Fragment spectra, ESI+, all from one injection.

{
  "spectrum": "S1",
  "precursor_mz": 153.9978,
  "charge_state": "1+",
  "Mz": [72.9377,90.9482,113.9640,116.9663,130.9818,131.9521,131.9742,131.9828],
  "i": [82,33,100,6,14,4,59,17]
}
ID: Likely inorganic or metal-containing ion. (p = 0.80). tR 6.1 min.

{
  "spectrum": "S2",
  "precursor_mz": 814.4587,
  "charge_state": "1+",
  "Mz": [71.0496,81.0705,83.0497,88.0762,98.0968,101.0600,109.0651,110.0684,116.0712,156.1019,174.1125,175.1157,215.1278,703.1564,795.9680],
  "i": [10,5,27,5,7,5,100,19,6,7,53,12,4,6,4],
  "annotation": ["C4H7O+","C6H9+","C5H7O+","C4H10NO+","C6H12N+","C5H9O2+","C7H9O+","","C5H10NO2+","C8H14NO2+","C8H16NO3+","","C11H19O4+","",""]
}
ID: C41H68NO15+; most likely C41H67NO15 as [M+H]+. No structure assigned. (p = 0.96). tR 6.1 min.
Ranked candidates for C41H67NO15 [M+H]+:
  Leucomycin V, 3-acetate 4B-butanoate, CCCC(=O)OC1C(C)OC(OC2C(C)OC(OC3C(CC=O)CC(C)C(O)C=CC=CCC(C)OC(=O)CC(OC(C)=O)C3OC)C(O)C2N(C)C)CC1(C)O (0.19)
  midecamycin, CCC(=O)OC1CC(=O)OC(C)CC=CC=CC(O)C(C)CC(CC=O)C(OC2OC(C)C(OC3CC(C)(O)C(OC(=O)CC)C(C)O3)C(N(C)C)C2O)C1OC (0.13)
  CCCC(=O)OC1C(C)OC(OC2C(C)OC(OC3C(CC=O)CC(C)C(OC(C)=O)C=CC=CCC(C)OC(=O)CC(O)C3OC)C(O)C2N(C)C)CC1(C)O (0.07)
  COC1C(OC(C)=O)CC(=O)OC(C)CC=CC=CC(O)C(C)CC(CC=O)C1OC1OC(C)C(OC2CC(C)(O)C(OC(=O)C(C)C)C(C)O2)C(N(C)C)C1O (in silico) (0.07)
  CCCC(=O)OC1(C)CC(OC2C(C)OC(OC3C(CC=O)CC(C)C(O)C=CC=CCC(C)OC(=O)CC(OC(C)=O)C3OC)C(O)C2N(C)C)OC(C)C1O (0.06)
  none of these (0.48)

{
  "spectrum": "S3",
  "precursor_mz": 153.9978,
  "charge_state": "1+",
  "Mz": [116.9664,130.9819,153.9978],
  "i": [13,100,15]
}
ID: Likely inorganic or metal-containing ion. (p = 0.80). tR 6.1 min.

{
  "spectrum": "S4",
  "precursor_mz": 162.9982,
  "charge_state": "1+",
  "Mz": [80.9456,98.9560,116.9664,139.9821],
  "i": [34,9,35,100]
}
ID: Likely inorganic or metal-containing ion. (p = 0.80). tR 6.2 min.

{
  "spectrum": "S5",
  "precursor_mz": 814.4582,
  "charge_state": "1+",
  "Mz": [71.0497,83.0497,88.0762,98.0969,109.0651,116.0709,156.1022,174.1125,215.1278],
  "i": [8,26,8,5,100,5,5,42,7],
  "annotation": ["C4H7O+","C5H7O+","C4H10NO+","C6H12N+","C7H9O+","C5H10NO2+","C8H14NO2+","C8H16NO3+","C11H19O4+"]
}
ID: C41H68NO15+; most likely C41H67NO15 as [M+H]+. No structure assigned. (p = 1.00). tR 6.2 min.
Ranked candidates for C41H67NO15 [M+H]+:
  Leucomycin V, 3-acetate 4B-butanoate, CCCC(=O)OC1C(C)OC(OC2C(C)OC(OC3C(CC=O)CC(C)C(O)C=CC=CCC(C)OC(=O)CC(OC(C)=O)C3OC)C(O)C2N(C)C)CC1(C)O (0.19)
  midecamycin, CCC(=O)OC1CC(=O)OC(C)CC=CC=CC(O)C(C)CC(CC=O)C(OC2OC(C)C(OC3CC(C)(O)C(OC(=O)CC)C(C)O3)C(N(C)C)C2O)C1OC (0.13)
  CCCC(=O)OC1C(C)OC(OC2C(C)OC(OC3C(CC=O)CC(C)C(OC(C)=O)C=CC=CCC(C)OC(=O)CC(O)C3OC)C(O)C2N(C)C)CC1(C)O (0.07)
  COC1C(OC(C)=O)CC(=O)OC(C)CC=CC=CC(O)C(C)CC(CC=O)C1OC1OC(C)C(OC2CC(C)(O)C(OC(=O)C(C)C)C(C)O2)C(N(C)C)C1O (in silico) (0.07)
  CCCC(=O)OC1(C)CC(OC2C(C)OC(OC3C(CC=O)CC(C)C(O)C=CC=CCC(C)OC(=O)CC(OC(C)=O)C3OC)C(O)C2N(C)C)OC(C)C1O (0.06)
  none of these (0.48)

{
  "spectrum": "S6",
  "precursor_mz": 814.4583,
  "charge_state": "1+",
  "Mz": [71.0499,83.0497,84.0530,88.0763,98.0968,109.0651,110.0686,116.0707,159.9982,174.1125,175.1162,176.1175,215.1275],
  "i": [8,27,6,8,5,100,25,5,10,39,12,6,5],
  "annotation": ["C4H7O+","C5H7O+","","C4H10NO+","C6H12N+","C7H9O+","","C5H10NO2+","","C8H16NO3+","","","C11H19O4+"]
}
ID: C41H68NO15+; most likely C41H67NO15 as [M+H]+. No structure assigned. (p = 0.96). tR 6.2 min.
Ranked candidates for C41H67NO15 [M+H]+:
  Leucomycin V, 3-acetate 4B-butanoate, CCCC(=O)OC1C(C)OC(OC2C(C)OC(OC3C(CC=O)CC(C)C(O)C=CC=CCC(C)OC(=O)CC(OC(C)=O)C3OC)C(O)C2N(C)C)CC1(C)O (0.19)
  midecamycin, CCC(=O)OC1CC(=O)OC(C)CC=CC=CC(O)C(C)CC(CC=O)C(OC2OC(C)C(OC3CC(C)(O)C(OC(=O)CC)C(C)O3)C(N(C)C)C2O)C1OC (0.13)
  CCCC(=O)OC1C(C)OC(OC2C(C)OC(OC3C(CC=O)CC(C)C(OC(C)=O)C=CC=CCC(C)OC(=O)CC(O)C3OC)C(O)C2N(C)C)CC1(C)O (0.07)
  COC1C(OC(C)=O)CC(=O)OC(C)CC=CC=CC(O)C(C)CC(CC=O)C1OC1OC(C)C(OC2CC(C)(O)C(OC(=O)C(C)C)C(C)O2)C(N(C)C)C1O (in silico) (0.07)
  CCCC(=O)OC1(C)CC(OC2C(C)OC(OC3C(CC=O)CC(C)C(O)C=CC=CCC(C)OC(=O)CC(OC(C)=O)C3OC)C(O)C2N(C)C)OC(C)C1O (0.06)
  none of these (0.48)

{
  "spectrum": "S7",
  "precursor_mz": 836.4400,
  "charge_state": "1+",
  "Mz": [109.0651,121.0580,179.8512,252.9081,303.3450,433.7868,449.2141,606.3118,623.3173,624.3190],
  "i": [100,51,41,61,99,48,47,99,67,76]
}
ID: Tentatively midecamycin, CCC(=O)OC1CC(=O)OC(C)CC=CC=CC(O)C(C)CC(CC=O)C(OC2OC(C)C(OC3CC(C)(O)C(OC(=O)CC)C(C)O3)C(N(C)C)C2O)C1OC or a related isomer (C41H67NO15, [M+Na]+). tR 6.2 min.

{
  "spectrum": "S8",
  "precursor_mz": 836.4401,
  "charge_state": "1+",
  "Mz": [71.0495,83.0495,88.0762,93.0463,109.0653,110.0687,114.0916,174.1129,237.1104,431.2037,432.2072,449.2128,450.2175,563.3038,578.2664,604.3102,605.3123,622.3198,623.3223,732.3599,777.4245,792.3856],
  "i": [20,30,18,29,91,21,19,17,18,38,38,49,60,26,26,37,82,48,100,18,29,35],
  "annotation": ["C4H7O+","C5H7O+","C4H10NO+","","C7H9O+","","C6H12NO+","C8H16NO3+","C11H18NaO4+","C22H32NaO7+","C16H34NO12+","C31H29O3+","","C25H48NaO12+","","C30H47NNaO10+","","C30H49NNaO11+","","","",""]
}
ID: Composition C41H67NNaO15+; not identified further. (p = 0.99). tR 6.2 min.

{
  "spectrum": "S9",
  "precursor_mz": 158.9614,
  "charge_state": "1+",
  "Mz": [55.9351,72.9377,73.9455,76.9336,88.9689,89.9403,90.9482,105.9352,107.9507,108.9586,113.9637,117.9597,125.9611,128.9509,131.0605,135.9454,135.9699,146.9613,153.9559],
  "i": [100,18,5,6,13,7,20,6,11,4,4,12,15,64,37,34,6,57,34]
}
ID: Likely inorganic or metal-containing ion. (p = 0.80). tR 6.2 min.

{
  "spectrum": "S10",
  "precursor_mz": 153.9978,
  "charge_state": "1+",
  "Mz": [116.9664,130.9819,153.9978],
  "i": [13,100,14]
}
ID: Likely inorganic or metal-containing ion. (p = 0.80). tR 6.2 min.

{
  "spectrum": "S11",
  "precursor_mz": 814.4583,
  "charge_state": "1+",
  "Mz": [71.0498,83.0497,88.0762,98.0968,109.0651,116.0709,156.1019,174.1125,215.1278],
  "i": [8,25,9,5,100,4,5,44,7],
  "annotation": ["C4H7O+","C5H7O+","C4H10NO+","C6H12N+","C7H9O+","C5H10NO2+","C8H14NO2+","C8H16NO3+","C11H19O4+"]
}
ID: C41H68NO15+; most likely C41H67NO15 as [M+H]+. No structure assigned. Class: Carboxylic acids and derivatives. (p = 1.00). tR 6.2 min.
Ranked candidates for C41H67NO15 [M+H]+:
  Leucomycin V, 3-acetate 4B-butanoate, CCCC(=O)OC1C(C)OC(OC2C(C)OC(OC3C(CC=O)CC(C)C(O)C=CC=CCC(C)OC(=O)CC(OC(C)=O)C3OC)C(O)C2N(C)C)CC1(C)O (0.19)
  midecamycin, CCC(=O)OC1CC(=O)OC(C)CC=CC=CC(O)C(C)CC(CC=O)C(OC2OC(C)C(OC3CC(C)(O)C(OC(=O)CC)C(C)O3)C(N(C)C)C2O)C1OC (0.13)
  CCCC(=O)OC1C(C)OC(OC2C(C)OC(OC3C(CC=O)CC(C)C(OC(C)=O)C=CC=CCC(C)OC(=O)CC(O)C3OC)C(O)C2N(C)C)CC1(C)O (0.07)
  COC1C(OC(C)=O)CC(=O)OC(C)CC=CC=CC(O)C(C)CC(CC=O)C1OC1OC(C)C(OC2CC(C)(O)C(OC(=O)C(C)C)C(C)O2)C(N(C)C)C1O (in silico) (0.07)
  CCCC(=O)OC1(C)CC(OC2C(C)OC(OC3C(CC=O)CC(C)C(O)C=CC=CCC(C)OC(=O)CC(OC(C)=O)C3OC)C(O)C2N(C)C)OC(C)C1O (0.06)
  none of these (0.48)

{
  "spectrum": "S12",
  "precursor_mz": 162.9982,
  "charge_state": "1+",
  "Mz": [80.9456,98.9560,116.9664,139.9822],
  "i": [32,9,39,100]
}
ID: Likely inorganic or metal-containing ion. (p = 0.80). tR 6.3 min.

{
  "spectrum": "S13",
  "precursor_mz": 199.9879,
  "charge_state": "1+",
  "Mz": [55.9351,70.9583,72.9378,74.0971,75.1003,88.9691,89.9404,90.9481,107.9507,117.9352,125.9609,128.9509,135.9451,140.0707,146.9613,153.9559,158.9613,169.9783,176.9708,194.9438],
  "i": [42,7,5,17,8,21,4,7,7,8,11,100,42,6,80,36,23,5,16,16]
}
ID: Likely inorganic or metal-containing ion. (p = 0.80). tR 6.3 min.

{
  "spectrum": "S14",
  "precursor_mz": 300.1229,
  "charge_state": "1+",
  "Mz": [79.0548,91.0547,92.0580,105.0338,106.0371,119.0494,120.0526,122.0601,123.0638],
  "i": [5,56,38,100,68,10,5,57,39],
  "annotation": ["C6H7+ (*c1ccccc1)","C7H7+ benzyl/tropylium","","C7H5O+ benzoyl","","C8H7O+ (C9H11NO3 lost)","","C7H8NO+ (*NC(=O)c1ccccc1)",""]
}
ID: Likely Bz-RS-ISer(3-Ph)-Ome, COC(=O)C(O)C(NC(=O)c1ccccc1)c1ccccc1 (C17H17NO4, [M+H]+). (p = 0.74). tR 6.3 min.
Ranked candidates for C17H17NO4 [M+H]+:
  Bz-RS-ISer(3-Ph)-Ome, COC(=O)C(O)C(NC(=O)c1ccccc1)c1ccccc1 (0.74)
  none of these (0.26)

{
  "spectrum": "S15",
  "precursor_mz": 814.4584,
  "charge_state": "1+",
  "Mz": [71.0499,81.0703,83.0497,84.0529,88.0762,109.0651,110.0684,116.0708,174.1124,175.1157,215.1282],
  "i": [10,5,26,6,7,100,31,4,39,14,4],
  "annotation": ["C4H7O+","C6H9+","C5H7O+","","C4H10NO+","C7H9O+","","C5H10NO2+","C8H16NO3+","","C11H19O4+"]
}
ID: C41H68NO15+; most likely C41H67NO15 as [M+H]+. No structure assigned. Class: Carboxylic acids and derivatives. (p = 0.97). tR 6.3 min.
Ranked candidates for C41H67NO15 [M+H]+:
  Leucomycin V, 3-acetate 4B-butanoate, CCCC(=O)OC1C(C)OC(OC2C(C)OC(OC3C(CC=O)CC(C)C(O)C=CC=CCC(C)OC(=O)CC(OC(C)=O)C3OC)C(O)C2N(C)C)CC1(C)O (0.19)
  midecamycin, CCC(=O)OC1CC(=O)OC(C)CC=CC=CC(O)C(C)CC(CC=O)C(OC2OC(C)C(OC3CC(C)(O)C(OC(=O)CC)C(C)O3)C(N(C)C)C2O)C1OC (0.13)
  CCCC(=O)OC1C(C)OC(OC2C(C)OC(OC3C(CC=O)CC(C)C(OC(C)=O)C=CC=CCC(C)OC(=O)CC(O)C3OC)C(O)C2N(C)C)CC1(C)O (0.07)
  COC1C(OC(C)=O)CC(=O)OC(C)CC=CC=CC(O)C(C)CC(CC=O)C1OC1OC(C)C(OC2CC(C)(O)C(OC(=O)C(C)C)C(C)O2)C(N(C)C)C1O (in silico) (0.07)
  CCCC(=O)OC1(C)CC(OC2C(C)OC(OC3C(CC=O)CC(C)C(O)C=CC=CCC(C)OC(=O)CC(OC(C)=O)C3OC)C(O)C2N(C)C)OC(C)C1O (0.06)
  none of these (0.48)

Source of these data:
Mass spectrometer: Q Exactive HF
Preparation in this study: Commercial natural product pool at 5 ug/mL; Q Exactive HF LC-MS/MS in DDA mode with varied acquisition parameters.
Material: commercial natural products pool
Method: DDA, isotope exclusion off
Dose: 5 ug/mL
Title: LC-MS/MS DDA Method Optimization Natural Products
Tags: Natural compounds, Parameters, DDA
MassIVE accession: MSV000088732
